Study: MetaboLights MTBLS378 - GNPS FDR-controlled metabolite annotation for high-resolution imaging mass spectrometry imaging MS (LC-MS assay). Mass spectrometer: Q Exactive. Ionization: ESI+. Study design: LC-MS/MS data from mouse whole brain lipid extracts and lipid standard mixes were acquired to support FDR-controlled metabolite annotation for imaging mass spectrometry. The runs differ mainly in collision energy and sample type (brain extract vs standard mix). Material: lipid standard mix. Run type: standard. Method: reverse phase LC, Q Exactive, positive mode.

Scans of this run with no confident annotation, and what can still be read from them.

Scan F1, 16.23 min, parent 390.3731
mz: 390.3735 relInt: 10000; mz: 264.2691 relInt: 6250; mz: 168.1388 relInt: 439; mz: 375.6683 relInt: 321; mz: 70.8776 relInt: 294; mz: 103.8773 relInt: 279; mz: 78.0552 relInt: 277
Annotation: Ion formula probably C26H48NO+.
Peaks: 168.1388 C10H18NO+ | 264.2691 C18H34N+ | 390.3735 C26H48NO+ (precursor)

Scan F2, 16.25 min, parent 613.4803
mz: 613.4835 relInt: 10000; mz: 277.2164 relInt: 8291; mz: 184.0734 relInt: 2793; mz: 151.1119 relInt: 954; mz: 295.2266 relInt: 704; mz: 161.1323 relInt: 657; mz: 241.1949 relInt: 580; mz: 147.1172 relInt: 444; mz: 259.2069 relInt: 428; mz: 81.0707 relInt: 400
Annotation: Low-mass fragments fit 161.1323 C12H17+, 151.1119 C10H15O+, 147.1172 C11H15+. Ranked ion formulas (unconfirmed): C39H65O5+ 0.30; C37H66NaO5+ 0.10.

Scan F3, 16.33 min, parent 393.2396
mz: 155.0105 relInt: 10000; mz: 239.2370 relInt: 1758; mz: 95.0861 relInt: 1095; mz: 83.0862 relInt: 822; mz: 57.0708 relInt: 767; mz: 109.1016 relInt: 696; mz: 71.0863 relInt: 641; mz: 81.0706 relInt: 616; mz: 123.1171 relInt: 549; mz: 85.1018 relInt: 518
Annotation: Ion formula probably C19H38O6P+. Likely class: Glycerophospholipids.
Chance of each structure for C19H37O6P [M+H]+: CPA(16:0/0:0), CCCCCCCCCCCCCCCC(=O)OCC1COP(=O)(O)O1 26% | something else 74%
Peaks: 57.0708 C4H9+ | 71.0863 C5H11+ | 81.0706 C6H9+ | 83.0862 C6H11+ | 85.1018 C6H13+ | 95.0861 C7H11+ | 109.1016 C8H13+ | 123.1171 C9H15+ | 155.0105 C3H8O5P+ | 239.2370 C16H31O+

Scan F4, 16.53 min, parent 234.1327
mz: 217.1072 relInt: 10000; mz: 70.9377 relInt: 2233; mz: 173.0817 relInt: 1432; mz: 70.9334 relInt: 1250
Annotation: [M+NH4]+ of C10H16O5; best candidate, uncertain: Lactone G (AA-DEG), O=C1CCCCC(=O)OCCOCCO1. A better scan would help confirm this.
Chance of each structure for C10H16O5 [M+NH4]+: Lactone G (AA-DEG), O=C1CCCCC(=O)OCCOCCO1 62% | something else 38%
Peaks: 173.0817 C8H13O4+ loss of C2H7NO | 217.1072 C10H17O5+ loss of NH3

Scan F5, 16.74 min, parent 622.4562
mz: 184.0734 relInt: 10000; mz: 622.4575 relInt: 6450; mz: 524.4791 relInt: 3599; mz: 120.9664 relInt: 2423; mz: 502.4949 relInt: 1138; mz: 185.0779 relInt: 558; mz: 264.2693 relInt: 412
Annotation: Ion formula probably C34H66NNaO5P+. Another ion of the same compound would help confirm this.
Peaks: 264.2693 C18H34N+ | 622.4575 C34H66NNaO5P+ (precursor)

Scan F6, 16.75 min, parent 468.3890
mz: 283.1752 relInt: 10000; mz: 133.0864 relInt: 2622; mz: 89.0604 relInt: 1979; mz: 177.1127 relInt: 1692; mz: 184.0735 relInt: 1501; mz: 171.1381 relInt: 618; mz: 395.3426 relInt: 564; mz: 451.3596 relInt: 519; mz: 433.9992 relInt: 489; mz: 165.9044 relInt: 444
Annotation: [M+NH4]+ of C24H50O7; a weak lead is Hexaethylene glycol monododecyl ether, CCCCCCCCCCCCOCCOCCOCCOCCOCCOCCO or something close to it. Likely class: Organooxygen compounds.
Chance of each structure for C24H50O7 [M+NH4]+: Hexaethylene glycol monododecyl ether, CCCCCCCCCCCCOCCOCCOCCOCCOCCOCCO 26% | CCCCCCCCCCC(C)OCCOCCOCCOCCOCCOCCO (in silico) 4% | CCCCCCCC(CCCC)OCCOCCOCCOCCOCCOCCO 3% | something else 67%
Peaks: 171.1381 C10H19O2+ | 283.1752 C12H27O7+

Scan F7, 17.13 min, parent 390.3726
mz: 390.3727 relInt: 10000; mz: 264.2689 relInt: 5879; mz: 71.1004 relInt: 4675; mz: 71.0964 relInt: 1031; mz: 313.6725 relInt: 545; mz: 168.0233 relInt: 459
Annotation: Ion formula probably C26H48NO+. Possibly formed in the source.
Peaks: 264.2689 C18H34N+ | 390.3727 C26H48NO+ (precursor)

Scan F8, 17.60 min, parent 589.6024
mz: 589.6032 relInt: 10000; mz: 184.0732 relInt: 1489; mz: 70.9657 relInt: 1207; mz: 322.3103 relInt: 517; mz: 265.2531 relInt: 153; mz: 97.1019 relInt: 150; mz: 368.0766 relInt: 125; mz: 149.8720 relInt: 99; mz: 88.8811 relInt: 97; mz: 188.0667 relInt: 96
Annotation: Low-mass fragments fit 97.1019 C7H13+.

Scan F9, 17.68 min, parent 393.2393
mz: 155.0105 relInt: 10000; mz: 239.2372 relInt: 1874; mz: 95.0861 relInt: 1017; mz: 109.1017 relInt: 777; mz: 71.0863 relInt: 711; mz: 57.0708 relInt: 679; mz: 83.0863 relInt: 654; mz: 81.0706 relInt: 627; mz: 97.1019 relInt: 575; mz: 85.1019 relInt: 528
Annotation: Ion formula probably C19H38O6P+. Likely class: Glycerophospholipids.
Chance of each structure for C19H37O6P [M+H]+: CPA(16:0/0:0), CCCCCCCCCCCCCCCC(=O)OCC1COP(=O)(O)O1 27% | something else 73%
Peaks: 57.0708 C4H9+ | 71.0863 C5H11+ | 81.0706 C6H9+ | 83.0863 C6H11+ | 85.1019 C6H13+ | 95.0861 C7H11+ | 97.1019 C7H13+ | 109.1017 C8H13+ | 155.0105 C3H8O5P+ | 239.2372 C16H31O+

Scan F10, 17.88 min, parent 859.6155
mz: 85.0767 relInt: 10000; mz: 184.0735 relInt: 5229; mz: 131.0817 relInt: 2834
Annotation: Ion formula probably C46H88N2O10P+.
Peaks: 85.0767 C4H9N2+ | 131.0817 C5H11N2O2+

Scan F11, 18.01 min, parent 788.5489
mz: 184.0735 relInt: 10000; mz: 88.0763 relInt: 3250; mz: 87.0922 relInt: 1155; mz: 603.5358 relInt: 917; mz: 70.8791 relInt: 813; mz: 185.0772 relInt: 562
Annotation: Low-mass fragments fit 88.0763 C4H10NO+, 87.0922 C4H11N2+.

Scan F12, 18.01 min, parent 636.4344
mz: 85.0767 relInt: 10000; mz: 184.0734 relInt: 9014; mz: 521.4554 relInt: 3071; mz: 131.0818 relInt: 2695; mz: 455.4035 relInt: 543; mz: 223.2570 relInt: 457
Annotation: Low-mass fragments fit 131.0818 C5H11N2O2+, 85.0767 C4H9N2+.

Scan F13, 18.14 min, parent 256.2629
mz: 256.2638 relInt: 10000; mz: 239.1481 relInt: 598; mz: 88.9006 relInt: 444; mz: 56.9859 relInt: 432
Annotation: Ion formula probably C16H34NO+.

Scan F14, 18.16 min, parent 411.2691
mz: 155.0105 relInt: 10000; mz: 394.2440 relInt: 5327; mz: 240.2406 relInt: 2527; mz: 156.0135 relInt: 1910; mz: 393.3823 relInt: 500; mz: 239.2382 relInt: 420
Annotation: Neutral losses: NH3 to 394.2440.

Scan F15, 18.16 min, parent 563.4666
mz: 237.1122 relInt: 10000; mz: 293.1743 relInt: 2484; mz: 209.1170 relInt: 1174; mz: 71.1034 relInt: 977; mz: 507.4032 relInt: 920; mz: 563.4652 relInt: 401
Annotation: Ion formula probably C35H63O5+.
Peaks: 209.1170 C12H17O3+ | 237.1122 C13H17O4+ | 563.4652 C35H63O5+ (precursor)

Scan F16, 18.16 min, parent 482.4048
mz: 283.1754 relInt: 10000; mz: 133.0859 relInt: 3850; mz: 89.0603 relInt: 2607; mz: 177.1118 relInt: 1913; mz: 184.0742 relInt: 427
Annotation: C25H56NO7+; most likely C25H52O7 as [M+NH4]+. No structure assigned.
Chance of each structure for C25H52O7 [M+NH4]+: CCCCCCCCCCCCCOCCOCCOCCOCCOCCOCCO 15% | CCCCCCCCCCCC(C)OCCOCCOCCOCCOCCOCCO (in silico) 8% | something else 77%
Peaks: 283.1754 C12H27O7+

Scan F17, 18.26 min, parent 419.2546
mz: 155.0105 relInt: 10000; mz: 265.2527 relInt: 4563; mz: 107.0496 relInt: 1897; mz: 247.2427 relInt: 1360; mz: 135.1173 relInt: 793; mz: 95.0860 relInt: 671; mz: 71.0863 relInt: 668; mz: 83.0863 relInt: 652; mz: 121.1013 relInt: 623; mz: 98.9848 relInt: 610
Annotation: Ion formula probably C21H40O6P+. Likely class: Glycerophospholipids.
Peaks: 71.0863 C5H11+ | 83.0863 C6H11+ | 95.0860 C7H11+ | 98.9848 H4O4P+ | 107.0496 C7H7O+ | 121.1013 C9H13+ | 135.1173 C10H15+ | 155.0105 C3H8O5P+ | 247.2427 C18H31+ | 265.2527 C18H33O+

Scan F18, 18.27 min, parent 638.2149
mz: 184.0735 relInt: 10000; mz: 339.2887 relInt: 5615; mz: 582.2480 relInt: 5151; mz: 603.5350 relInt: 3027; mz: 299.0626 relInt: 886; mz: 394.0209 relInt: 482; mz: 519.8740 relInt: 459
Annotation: Ranked ion formulas (unconfirmed): C30H37N3NaO9S+ 0.19.

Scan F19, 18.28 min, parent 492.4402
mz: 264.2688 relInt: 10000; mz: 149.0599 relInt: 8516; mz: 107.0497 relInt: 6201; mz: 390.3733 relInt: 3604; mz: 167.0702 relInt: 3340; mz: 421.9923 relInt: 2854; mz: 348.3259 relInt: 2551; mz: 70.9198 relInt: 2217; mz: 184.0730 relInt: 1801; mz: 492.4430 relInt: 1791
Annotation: Ion formula probably C31H58NO3+. A better scan would help confirm this.
Peaks: 107.0497 C7H7O+ | 149.0599 C9H9O2+ | 167.0702 C9H11O3+ | 264.2688 C18H34N+ | 348.3259 C23H42NO+ | 390.3733 C26H48NO+ | 492.4430 C31H58NO3+ (precursor)

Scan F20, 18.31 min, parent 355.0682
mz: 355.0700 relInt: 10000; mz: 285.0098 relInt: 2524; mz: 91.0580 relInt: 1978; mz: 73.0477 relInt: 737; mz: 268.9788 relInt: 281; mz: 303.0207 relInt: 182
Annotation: Likely siloxane background ion.

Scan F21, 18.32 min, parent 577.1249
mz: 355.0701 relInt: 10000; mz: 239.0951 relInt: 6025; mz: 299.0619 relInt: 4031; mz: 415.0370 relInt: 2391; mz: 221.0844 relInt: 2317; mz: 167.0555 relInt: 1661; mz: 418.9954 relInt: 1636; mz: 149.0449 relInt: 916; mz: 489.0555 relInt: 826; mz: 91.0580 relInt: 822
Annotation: Likely siloxane background ion.

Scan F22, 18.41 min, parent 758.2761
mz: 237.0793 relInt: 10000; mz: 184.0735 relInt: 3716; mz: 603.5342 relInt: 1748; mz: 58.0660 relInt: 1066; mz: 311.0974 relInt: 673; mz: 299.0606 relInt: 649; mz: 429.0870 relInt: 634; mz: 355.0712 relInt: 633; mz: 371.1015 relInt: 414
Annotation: Ranked ion formulas (unconfirmed): C36H44N3O15+ 0.11.

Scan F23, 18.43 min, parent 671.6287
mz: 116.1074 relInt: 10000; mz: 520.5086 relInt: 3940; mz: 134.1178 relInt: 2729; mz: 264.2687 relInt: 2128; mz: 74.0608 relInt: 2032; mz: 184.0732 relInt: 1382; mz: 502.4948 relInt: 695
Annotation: Low-mass fragments fit 134.1178 C6H16NO2+, 116.1074 C6H14NO+, 74.0608 C3H8NO+. Ranked ion formulas (unconfirmed): C40H83N2O5+ 0.22.

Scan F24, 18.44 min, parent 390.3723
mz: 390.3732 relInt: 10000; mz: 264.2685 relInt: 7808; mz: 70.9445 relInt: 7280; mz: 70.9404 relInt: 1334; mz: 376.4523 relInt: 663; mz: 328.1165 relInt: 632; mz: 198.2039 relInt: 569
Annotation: Ion formula probably C26H48NO+. Another ion of the same compound would help confirm this.

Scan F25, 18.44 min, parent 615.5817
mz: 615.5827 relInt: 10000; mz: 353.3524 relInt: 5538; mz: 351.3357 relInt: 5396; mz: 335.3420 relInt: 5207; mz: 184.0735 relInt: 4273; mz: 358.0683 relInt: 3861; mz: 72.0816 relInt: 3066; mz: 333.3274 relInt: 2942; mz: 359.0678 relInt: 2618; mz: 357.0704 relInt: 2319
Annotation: Not annotated.

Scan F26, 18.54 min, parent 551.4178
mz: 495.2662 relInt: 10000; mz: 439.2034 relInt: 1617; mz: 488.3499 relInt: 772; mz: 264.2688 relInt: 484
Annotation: Ion formula probably C28H60N2O6P+. Some main peaks are unassigned, so the spectrum may be mixed.

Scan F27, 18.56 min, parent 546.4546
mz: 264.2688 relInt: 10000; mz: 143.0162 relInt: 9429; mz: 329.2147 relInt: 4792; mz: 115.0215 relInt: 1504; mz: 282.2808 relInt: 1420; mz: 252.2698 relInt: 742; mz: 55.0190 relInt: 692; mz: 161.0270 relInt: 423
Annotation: Ranked ion formulas (unconfirmed): C31H64NO4S+ 0.34.

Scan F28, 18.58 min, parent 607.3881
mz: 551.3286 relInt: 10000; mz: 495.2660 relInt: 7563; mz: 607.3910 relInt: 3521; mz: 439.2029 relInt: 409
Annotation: C38H56O4P+; most likely C38H55O4P as [M+H]+. No structure assigned. A better scan would help confirm this.
Chance of each structure for C38H55O4P [M+H]+: CC(C)(C)c1ccc(OP(=O)(Oc2ccc(C(C)(C)C)cc2C(C)(C)C)Oc2ccc(C(C)(C)C)cc2C(C)(C)C)cc1 (in silico) 11% | (2-tert-butylphenyl) bis(2,4-ditert-butylphenyl) phosphate, CC(C)(C)c1ccc(OP(=O)(Oc2ccccc2C(C)(C)C)Oc2ccc(C(C)(C)C)cc2C(C)(C)C)c(C(C)(C)C)c1 10% | something else 79%
Peaks: 439.2029 C26H32O4P+ | 495.2660 C30H40O4P+ | 551.3286 C34H48O4P+ loss of C4H8 | 607.3910 C38H56O4P+ (precursor)

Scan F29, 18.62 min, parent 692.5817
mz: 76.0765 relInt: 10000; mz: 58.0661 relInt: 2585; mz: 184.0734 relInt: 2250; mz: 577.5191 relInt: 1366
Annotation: Low-mass fragments fit 76.0765 C3H10NO+. Ranked ion formulas (unconfirmed): C42H78NO6+ 0.56.

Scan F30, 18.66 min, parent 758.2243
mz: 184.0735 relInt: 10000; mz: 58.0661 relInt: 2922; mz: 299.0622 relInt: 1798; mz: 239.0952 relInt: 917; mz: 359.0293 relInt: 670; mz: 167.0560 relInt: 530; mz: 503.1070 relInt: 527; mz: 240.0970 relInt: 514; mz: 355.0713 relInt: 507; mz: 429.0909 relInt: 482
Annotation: Likely siloxane background ion.
